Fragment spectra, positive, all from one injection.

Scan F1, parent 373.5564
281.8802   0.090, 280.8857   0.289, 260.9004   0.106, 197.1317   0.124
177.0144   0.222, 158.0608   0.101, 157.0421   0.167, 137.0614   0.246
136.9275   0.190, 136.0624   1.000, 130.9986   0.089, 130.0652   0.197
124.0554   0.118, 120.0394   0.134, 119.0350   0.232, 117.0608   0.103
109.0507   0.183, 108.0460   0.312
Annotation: Small ions: 136.0624 C5H6N5+. No confident formula. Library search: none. RT 459 s.

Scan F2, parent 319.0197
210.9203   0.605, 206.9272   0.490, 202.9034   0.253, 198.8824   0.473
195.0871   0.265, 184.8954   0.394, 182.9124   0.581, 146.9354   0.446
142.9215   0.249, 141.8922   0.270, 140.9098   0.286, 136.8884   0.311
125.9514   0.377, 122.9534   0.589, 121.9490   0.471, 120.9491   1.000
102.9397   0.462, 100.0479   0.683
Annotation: Reads as inorganic or metal-containing ion. Confidence 0.65. RT 419 s.

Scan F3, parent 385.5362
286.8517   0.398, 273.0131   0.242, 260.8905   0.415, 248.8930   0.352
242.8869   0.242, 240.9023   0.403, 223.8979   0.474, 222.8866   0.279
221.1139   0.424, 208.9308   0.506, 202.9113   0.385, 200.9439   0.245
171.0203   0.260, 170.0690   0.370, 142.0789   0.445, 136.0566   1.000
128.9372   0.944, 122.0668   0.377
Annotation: Reads as inorganic or metal-containing ion. Confidence 0.65. RT 528 s.

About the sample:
Listed for the study as a whole: Human, Rat, Mouse, Monkey
Instrument: 6530 QTOF/MS
Time: 4 h
Material: liver microsomes
Dataset: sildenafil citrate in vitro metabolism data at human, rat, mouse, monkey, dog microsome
Tags: sildenafil, liver microsome, metabolite, metabolism
